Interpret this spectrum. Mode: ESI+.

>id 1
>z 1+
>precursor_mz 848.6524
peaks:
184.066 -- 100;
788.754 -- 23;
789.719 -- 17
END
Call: Best ion formula, uncertain: C50H91NO7P+. A better scan would help confirm this. Retention time: 22.7 min.

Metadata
Organism: Homo sapiens
MS platform: LTQ Velos ETD
Study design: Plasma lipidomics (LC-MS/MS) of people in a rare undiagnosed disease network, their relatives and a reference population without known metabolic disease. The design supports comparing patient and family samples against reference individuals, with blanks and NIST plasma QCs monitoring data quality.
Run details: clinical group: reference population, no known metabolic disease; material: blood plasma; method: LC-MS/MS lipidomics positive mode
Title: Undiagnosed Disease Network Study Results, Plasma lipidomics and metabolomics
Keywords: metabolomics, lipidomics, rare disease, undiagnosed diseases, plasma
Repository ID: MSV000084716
